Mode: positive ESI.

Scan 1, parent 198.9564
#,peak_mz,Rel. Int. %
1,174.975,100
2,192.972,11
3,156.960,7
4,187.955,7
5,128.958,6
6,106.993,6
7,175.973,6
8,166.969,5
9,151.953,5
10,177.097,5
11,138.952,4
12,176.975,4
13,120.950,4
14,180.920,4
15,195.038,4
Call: Reads as inorganic or metal-containing ion. This scan alone may not settle the call. (p = 0.78). tR 0.9 min.

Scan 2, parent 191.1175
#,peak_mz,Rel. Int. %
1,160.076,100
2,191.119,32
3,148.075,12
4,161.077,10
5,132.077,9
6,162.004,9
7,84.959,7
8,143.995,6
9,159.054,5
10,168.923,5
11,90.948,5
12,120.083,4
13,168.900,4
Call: Neutral losses: CH5N to 160.076. Likely formula C11H14N2O ([M+H]+, ion C11H15N2O+). Class: Indoles and derivatives. This scan alone may not settle the call. (p = 0.93). tR 0.9 min.
Possible structures for C11H14N2O [M+H]+ (probability): N-Methylserotonin, CNCCc1c[nH]c2ccc(O)cc12 22%; Norpsilocin, CNCCc1c[nH]c2cccc(O)c12 6%; alline, CN1CCC2(O)c3ccccc3NC12 4%; none of these 68%

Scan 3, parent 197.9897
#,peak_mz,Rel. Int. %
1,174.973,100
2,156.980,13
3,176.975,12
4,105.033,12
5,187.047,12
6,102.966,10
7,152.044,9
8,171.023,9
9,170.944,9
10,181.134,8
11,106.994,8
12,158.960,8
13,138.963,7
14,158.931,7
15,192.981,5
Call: Reads as inorganic or metal-containing ion. This scan alone may not settle the call. (p = 0.77). tR 0.9 min.

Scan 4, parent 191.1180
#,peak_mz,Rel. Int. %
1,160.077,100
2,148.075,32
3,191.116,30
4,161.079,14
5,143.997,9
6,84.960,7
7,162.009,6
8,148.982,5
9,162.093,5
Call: Neutral losses: CH5N to 160.077. Likely formula C11H14N2O ([M+H]+, ion C11H15N2O+). Class: Indoles and derivatives. This scan alone may not settle the call. (p = 0.92). tR 0.9 min.
Possible structures for C11H14N2O [M+H]+ (probability): N-Methylserotonin, CNCCc1c[nH]c2ccc(O)cc12 22%; Norpsilocin, CNCCc1c[nH]c2cccc(O)c12 6%; alline, CN1CCC2(O)c3ccccc3NC12 4%; none of these 68%

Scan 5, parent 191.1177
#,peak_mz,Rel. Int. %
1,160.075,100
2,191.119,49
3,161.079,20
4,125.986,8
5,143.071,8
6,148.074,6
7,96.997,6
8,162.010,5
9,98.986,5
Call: Neutral losses: CH5N to 160.075. Likely formula C11H14N2O ([M+H]+, ion C11H15N2O+). Class: Indoles and derivatives. This scan alone may not settle the call. (p = 0.90). tR 1.0 min.
Possible structures for C11H14N2O [M+H]+ (probability): N-Methylserotonin, CNCCc1c[nH]c2ccc(O)cc12 20%; Norpsilocin, CNCCc1c[nH]c2cccc(O)c12 6%; alline, CN1CCC2(O)c3ccccc3NC12 4%; none of these 70%

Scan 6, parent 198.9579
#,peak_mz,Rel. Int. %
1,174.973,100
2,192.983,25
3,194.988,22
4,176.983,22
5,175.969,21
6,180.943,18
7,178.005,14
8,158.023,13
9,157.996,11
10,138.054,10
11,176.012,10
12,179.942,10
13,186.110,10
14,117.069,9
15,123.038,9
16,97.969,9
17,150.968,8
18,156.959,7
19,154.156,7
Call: Reads as inorganic or metal-containing ion. This scan alone may not settle the call. (p = 0.78). tR 1.0 min.

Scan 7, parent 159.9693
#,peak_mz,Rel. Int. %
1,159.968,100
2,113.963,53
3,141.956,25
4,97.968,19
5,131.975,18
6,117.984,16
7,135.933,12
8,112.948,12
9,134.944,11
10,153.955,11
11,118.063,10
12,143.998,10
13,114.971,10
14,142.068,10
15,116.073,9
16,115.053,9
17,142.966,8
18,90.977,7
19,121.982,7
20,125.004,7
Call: Reads as inorganic or metal-containing ion. This scan alone may not settle the call. (p = 0.78). tR 1.0 min.

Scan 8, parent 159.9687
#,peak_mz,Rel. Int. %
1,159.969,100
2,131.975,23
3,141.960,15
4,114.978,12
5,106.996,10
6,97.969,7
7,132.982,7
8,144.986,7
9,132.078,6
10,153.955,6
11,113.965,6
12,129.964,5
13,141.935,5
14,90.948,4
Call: Reads as inorganic or metal-containing ion. This scan alone may not settle the call. (p = 0.77). tR 1.0 min.

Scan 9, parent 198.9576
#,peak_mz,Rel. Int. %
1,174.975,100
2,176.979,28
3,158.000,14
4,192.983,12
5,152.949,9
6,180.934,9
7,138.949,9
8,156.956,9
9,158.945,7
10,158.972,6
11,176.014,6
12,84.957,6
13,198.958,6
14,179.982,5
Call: Reads as inorganic or metal-containing ion. (p = 0.80). tR 1.0 min.

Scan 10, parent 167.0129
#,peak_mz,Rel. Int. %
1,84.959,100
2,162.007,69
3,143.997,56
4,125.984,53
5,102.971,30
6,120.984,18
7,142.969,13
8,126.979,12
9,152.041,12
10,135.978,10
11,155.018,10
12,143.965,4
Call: Reads as inorganic or metal-containing ion. (p = 0.80). tR 1.1 min.

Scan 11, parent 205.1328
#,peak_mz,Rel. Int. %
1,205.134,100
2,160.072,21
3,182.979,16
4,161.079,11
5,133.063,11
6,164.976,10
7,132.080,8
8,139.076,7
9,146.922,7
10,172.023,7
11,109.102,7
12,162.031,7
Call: The ion is C12H17N2O+. This scan alone may not settle the call. tR 1.1 min.

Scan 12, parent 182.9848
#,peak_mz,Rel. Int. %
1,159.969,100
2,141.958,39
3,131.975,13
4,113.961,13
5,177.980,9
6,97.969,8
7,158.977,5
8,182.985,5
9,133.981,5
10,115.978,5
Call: Reads as inorganic or metal-containing ion. (p = 0.80). tR 1.1 min.

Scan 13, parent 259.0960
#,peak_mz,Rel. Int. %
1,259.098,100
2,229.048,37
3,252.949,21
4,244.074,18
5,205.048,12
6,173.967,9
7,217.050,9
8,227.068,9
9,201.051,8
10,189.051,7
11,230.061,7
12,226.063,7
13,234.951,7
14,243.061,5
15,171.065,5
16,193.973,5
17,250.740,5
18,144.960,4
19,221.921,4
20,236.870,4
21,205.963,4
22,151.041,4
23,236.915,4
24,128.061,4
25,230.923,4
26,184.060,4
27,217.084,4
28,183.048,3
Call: Neutral losses: CH4O to 227.068, C3H6 to 217.050. The ion is C15H15O4+. tR 1.1 min.

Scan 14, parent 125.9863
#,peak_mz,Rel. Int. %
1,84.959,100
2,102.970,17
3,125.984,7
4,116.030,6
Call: Probably not a sample metabolite as such: calcium adduct ion, CaC3H4NO2+. (p = 0.65). tR 1.2 min.

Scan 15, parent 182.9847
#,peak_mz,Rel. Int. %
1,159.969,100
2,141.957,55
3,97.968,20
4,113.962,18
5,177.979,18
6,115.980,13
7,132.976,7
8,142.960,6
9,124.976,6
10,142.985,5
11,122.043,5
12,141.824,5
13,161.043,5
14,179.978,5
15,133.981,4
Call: Reads as inorganic or metal-containing ion. (p = 0.80). tR 1.2 min.

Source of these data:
Species: Citrus sinensis
MS platform: maXis 4G
Preparation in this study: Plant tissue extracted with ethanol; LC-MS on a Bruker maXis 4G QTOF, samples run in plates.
This injection: genotype: rootstock: Sour Orange; strain: Parson Brown; material: Budwood; health: Sick; hlb disease rating: 4
Project: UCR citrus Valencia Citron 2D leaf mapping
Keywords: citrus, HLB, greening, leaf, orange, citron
